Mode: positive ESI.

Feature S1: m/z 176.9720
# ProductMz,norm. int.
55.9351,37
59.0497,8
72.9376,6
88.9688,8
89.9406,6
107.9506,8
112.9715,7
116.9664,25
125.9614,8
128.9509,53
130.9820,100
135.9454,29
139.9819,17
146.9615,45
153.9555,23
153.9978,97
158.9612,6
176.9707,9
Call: Reads as inorganic or metal-containing ion. (p = 0.80). Observed at 3.4 min.

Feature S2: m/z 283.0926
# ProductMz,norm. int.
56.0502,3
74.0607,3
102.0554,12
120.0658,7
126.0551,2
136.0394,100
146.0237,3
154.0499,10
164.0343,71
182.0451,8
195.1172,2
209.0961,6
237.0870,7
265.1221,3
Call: [M+H]+ of C12H14N2O6; a weak lead is N-(3-formamido-2-hydroxybenzoyl)-l-threonine, CC(O)C(NC(=O)c1cccc(NC=O)c1O)C(=O)O or something close to it. Likely class: Benzene and substituted derivatives. (p = 0.51). Observed at 3.2 min.
Annotated peaks: 237.0870 = C11H13N2O4+ (loss of CH2O2); 182.0451 = C8H8NO4+ (loss of C4H7NO2); 164.0343 = C8H6NO3+ (loss of C4H9NO3); 154.0499 = C7H8NO3+ (loss of C5H7NO3); 136.0394 = C7H6NO2+ (loss of C5H9NO4); 120.0658 = C4H10NO3+ (loss of C8H5NO3); 102.0554 = C4H8NO2+ (loss of C8H7NO4)
Chance of each structure for C12H14N2O6 [M+H]+: N-(3-formamido-2-hydroxybenzoyl)-l-threonine, CC(O)C(NC(=O)c1cccc(NC=O)c1O)C(=O)O: 37%; COC(=O)C(CO)NC(=O)c1cccc(NC=O)c1O: 5%; CC(OC(=O)c1cccc(NC=O)c1O)C(N)C(=O)O (in silico): 4%; not listed: 54%

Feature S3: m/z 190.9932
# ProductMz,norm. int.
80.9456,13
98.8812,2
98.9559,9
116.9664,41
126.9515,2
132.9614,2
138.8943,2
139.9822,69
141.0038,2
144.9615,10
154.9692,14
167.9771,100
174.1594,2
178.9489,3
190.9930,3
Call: Reads as inorganic or metal-containing ion. (p = 0.80). Observed at 3.3 min.

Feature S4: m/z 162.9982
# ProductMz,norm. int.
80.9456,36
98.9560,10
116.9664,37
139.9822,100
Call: Reads as inorganic or metal-containing ion. (p = 0.80). Observed at 3.5 min.

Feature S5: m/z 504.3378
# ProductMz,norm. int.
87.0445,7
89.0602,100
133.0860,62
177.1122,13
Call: Tentatively CCOCCOCCOCCOCCOCCOCCOCCOCCOCCOCCO (C22H46O11, [M+NH4]+). Likely class: Organooxygen compounds. (p = 0.63). Observed at 3.6 min.
Annotated peaks: 177.1122 = C8H17O4+; 133.0860 = C6H13O3+; 89.0602 = C4H9O2+; 87.0445 = C4H7O2+
Chance of each structure for C22H46O11 [M+NH4]+: CCOCCOCCOCCOCCOCCOCCOCCOCCOCCOCCO: 63%; OCCOCCOCCOCCOCCCCOCCOCCOCCOCCOCCO: 3%; not listed: 34%

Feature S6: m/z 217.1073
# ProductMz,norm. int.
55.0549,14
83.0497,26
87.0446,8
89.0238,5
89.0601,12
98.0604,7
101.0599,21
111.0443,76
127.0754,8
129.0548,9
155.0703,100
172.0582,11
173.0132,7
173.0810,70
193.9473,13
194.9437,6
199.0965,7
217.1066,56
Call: Tentatively Lactone G (AA-DEG), O=C1CCCCC(=O)OCCOCCO1 (C10H16O5, [M+H]+). (p = 0.61). Observed at 3.5 min.
Annotated peaks: 217.1066 = C10H17O5+ precursor; 199.0965 = C10H15O4+ (loss of H2O); 173.0810 = C8H13O4+ (loss of C2H4O); 155.0703 = C8H11O3+ (loss of C2H6O2); 129.0548 = C6H9O3+ (loss of C4H8O2); 127.0754 = C7H11O2+ (loss of C3H6O3); 111.0443 = C6H7O2+ (loss of C4H10O3); 101.0599 = C5H9O2+ (loss of C5H8O3); 89.0601 = C4H9O2+ (loss of C6H8O3); 89.0238 = C3H5O3+ (loss of C7H12O2); 87.0446 = C4H7O2+ (loss of C6H10O3); 83.0497 = C5H7O+ (loss of C5H10O4); 55.0549 = C4H7+ (loss of C6H10O5)
Chance of each structure for C10H16O5 [M+H]+: Lactone G (AA-DEG), O=C1CCCCC(=O)OCCOCCO1: 61%; not listed: 39%

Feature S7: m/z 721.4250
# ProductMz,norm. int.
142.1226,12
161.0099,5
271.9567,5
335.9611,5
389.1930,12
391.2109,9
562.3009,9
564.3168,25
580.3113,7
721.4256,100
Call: [M+Na]+ of C36H62N2O11, probably COC1C(O)CC(=O)OC(C)CC=CC=CC(OC2CCC(N(C)C)C(C)O2)C(C)CC(CC=O)C1OC1OC(C)C(O)C(N(C)C)C1O. Likely class: Organooxygen compounds. (p = 0.77). Observed at 3.5 min.
Annotated peaks: 721.4256 = C36H62N2NaO11+ precursor; 562.3009 = C28H45NNaO9+ (loss of C8H17NO2); 142.1226 = C8H16NO+ from *C1CCC(N(C)C)C(C)O1
Chance of each structure for C36H62N2O11 [M+Na]+: COC1C(O)CC(=O)OC(C)CC=CC=CC(OC2CCC(N(C)C)C(C)O2)C(C)CC(CC=O)C1OC1OC(C)C(O)C(N(C)C)C1O: 77%; COC1C(O)CC(=O)OC(C)CC=CC=CC(OC2CC(N(C)C)CC(C)O2)C(C)CC(CC=O)C1OC1OC(C)C(O)C(N(C)C)C1O (in silico): 3%; not listed: 20%

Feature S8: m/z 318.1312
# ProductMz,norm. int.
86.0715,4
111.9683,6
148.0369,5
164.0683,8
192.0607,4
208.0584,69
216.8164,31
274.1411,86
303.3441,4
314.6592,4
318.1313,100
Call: Tentatively CC12OC(=O)C1(C(O)C1C=CCCC1)NC(=O)C2CCO (C15H21NO5, [M+Na]+). (p = 0.65). Observed at 3.3 min.
Annotated peaks: 318.1313 = C15H21NNaO5+ precursor; 274.1411 = C14H21NNaO3+ (loss of CO2); 208.0584 = C8H11NNaO4+ (loss of C7H10O); 164.0683 = C7H11NNaO2+ (loss of C8H10O3); 148.0369 = C6H7NNaO2+ (loss of C9H14O3)
Chance of each structure for C15H21NO5 [M+Na]+: CC12OC(=O)C1(C(O)C1C=CCCC1)NC(=O)C2CCO: 65%; CC12OCCC1C(=O)NC2(C(=O)O)C(O)C1C=CCCC1: 5%; not listed: 30%

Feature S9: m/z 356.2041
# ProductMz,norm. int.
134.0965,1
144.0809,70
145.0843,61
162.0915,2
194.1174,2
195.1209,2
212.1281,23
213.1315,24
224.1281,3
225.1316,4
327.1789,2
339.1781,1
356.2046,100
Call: The ion is C21H27N2O3+. The selected precursor is its M+1 isotope peak. (p = 0.91). Observed at 3.6 min.

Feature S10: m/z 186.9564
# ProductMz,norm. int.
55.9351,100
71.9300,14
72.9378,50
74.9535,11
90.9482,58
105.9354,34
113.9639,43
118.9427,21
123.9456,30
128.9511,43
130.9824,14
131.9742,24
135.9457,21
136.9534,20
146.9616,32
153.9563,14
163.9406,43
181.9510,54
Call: Reads as inorganic or metal-containing ion. (p = 0.80). Observed at 3.1 min.

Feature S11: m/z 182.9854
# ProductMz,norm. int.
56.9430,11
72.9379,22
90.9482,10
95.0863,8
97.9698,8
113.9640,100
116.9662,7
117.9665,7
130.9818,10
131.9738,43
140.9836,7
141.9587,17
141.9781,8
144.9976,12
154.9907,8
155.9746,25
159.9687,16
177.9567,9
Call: Reads as inorganic or metal-containing ion. (p = 0.80). Observed at 3.1 min.

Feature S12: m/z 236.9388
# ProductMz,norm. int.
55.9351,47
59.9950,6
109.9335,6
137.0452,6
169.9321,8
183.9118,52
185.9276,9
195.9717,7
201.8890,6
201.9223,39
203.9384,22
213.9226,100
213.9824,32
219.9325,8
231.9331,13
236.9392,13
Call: Reads as inorganic or metal-containing ion. (p = 0.80). Observed at 3.4 min.

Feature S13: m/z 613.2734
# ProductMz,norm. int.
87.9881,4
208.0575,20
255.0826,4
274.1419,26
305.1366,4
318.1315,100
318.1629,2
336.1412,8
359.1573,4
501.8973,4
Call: Best ion formula, uncertain: C30H42N2NaO10+. Likely class: Carboxylic acids and derivatives. (p = 0.83). Observed at 3.3 min.
Annotated peaks: 336.1412 = C15H23NNaO6+; 318.1315 = C15H21NNaO5+; 305.1366 = C15H22NaO5+; 274.1419 = C14H21NNaO3+; 208.0575 = C8H11NNaO4+

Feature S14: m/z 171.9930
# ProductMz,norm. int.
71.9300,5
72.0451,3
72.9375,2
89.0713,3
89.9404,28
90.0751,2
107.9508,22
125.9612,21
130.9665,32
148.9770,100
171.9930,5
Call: Reads as inorganic or metal-containing ion. (p = 0.80). Observed at 3.7 min.

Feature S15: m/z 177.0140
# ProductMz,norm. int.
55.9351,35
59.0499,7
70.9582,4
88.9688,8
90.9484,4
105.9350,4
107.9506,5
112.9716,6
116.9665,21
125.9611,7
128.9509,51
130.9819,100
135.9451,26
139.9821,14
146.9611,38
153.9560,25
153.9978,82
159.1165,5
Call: Reads as inorganic or metal-containing ion. (p = 0.80). Observed at 3.2 min.

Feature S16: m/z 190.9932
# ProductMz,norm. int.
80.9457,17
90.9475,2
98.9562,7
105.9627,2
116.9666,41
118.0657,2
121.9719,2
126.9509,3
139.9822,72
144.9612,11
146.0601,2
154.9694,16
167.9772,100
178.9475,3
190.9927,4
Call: Reads as inorganic or metal-containing ion. (p = 0.80). Observed at 3.7 min.

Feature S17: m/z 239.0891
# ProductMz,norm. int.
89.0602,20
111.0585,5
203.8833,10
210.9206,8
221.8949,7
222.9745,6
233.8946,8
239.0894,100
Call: The ion is C10H16NaO5+. This ion alone may not settle the call. Observed at 3.6 min.

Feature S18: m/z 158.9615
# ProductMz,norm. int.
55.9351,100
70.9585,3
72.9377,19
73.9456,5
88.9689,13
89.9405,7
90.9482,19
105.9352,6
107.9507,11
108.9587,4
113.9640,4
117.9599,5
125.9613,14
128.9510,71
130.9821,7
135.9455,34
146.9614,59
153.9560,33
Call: Reads as inorganic or metal-containing ion. (p = 0.80). Observed at 3.3 min.

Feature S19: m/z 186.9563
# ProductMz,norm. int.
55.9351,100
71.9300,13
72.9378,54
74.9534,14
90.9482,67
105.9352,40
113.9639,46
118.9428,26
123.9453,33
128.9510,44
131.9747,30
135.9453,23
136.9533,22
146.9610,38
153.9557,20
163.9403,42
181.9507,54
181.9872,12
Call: Reads as inorganic or metal-containing ion. (p = 0.80). Observed at 3.6 min.

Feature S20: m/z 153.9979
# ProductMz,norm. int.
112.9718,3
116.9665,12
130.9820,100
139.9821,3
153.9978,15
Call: Reads as inorganic or metal-containing ion. (p = 0.80). Observed at 3.1 min.

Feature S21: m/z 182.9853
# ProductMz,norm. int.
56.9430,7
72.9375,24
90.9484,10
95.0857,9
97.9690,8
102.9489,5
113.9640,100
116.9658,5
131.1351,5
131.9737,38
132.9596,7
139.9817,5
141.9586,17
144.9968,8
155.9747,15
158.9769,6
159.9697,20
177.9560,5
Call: Reads as inorganic or metal-containing ion. (p = 0.80). Observed at 3.4 min.

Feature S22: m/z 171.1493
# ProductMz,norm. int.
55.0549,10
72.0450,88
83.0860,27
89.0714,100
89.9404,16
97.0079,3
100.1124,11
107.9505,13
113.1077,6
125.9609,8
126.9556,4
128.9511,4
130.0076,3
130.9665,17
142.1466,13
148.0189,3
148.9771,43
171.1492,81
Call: Ion C9H19N2O+, likely [M+H]+ of C9H18N2O; structure open. (p = 0.87). Observed at 3.5 min.
Annotated peaks: 171.1492 = C9H19N2O+ precursor; 113.1077 = C6H13N2+ (loss of C3H6O); 100.1124 = C6H14N+ (loss of C3H5NO); 89.0714 = C3H9N2O+ (loss of C6H10); 83.0860 = C6H11+ (loss of C3H8N2O); 72.0450 = C3H6NO+ (loss of C6H13N); 55.0549 = C4H7+ (loss of C5H12N2O)
Chance of each structure for C9H18N2O [M+H]+: 3-Cyclohexyl-1,1-dimethylurea, CN(C)C(=O)NC1CCCCC1: 49%; not listed: 51%

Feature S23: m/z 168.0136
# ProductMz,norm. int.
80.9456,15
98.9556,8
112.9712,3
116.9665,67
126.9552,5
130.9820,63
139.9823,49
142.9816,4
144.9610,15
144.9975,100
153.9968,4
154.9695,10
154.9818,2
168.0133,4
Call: Reads as inorganic or metal-containing ion. (p = 0.80). Observed at 3.4 min.

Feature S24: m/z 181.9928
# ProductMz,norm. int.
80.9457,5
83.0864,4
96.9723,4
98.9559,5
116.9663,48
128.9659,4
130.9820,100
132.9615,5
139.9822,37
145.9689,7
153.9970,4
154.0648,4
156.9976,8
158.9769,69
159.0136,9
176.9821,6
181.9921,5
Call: Reads as inorganic or metal-containing ion. (p = 0.80). Observed at 3.6 min.

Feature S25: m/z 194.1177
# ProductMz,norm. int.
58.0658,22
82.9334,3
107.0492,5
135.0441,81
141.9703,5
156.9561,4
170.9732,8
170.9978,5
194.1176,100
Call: Tentatively (4-carboxyphenyl)methyl-trimethylazanium, C[N+](C)(C)Cc1ccc(C(=O)O)cc1 (C11H16NO2, [M]+). (p = 0.56). Observed at 3.3 min.
Annotated peaks: 194.1176 = C11H16NO2+ precursor; 135.0441 = C8H7O2+ (loss of C3H9N); 107.0492 = C7H7O+ (loss of C4H9NO); 58.0658 = C3H8N+ (loss of C8H8O2)
Chance of each structure for C11H16NO2 [M]+: (4-carboxyphenyl)methyl-trimethylazanium, C[N+](C)(C)Cc1ccc(C(=O)O)cc1: 56%; (3-carboxyphenyl)methyl-trimethylazanium, C[N+](C)(C)Cc1cccc(C(=O)O)c1: 6%; not listed: 38%

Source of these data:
Acquired on: Q Exactive HF
Study design: A commercial natural products pool at 5 ug/mL was analysed by LC-MS/MS with data-dependent acquisition. Individual DDA parameters (AGC target, collision energy, Top N, exclusion, isolation window, resolution, microscans) were varied to find the best settings.
Preparation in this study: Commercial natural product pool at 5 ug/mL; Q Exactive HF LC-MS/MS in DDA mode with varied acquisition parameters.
Material: commercial natural products pool
Method: DDA, microscans 1
Dose: 5 ug/mL
Dataset: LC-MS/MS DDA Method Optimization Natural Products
Tags: Natural compounds, Parameters, DDA
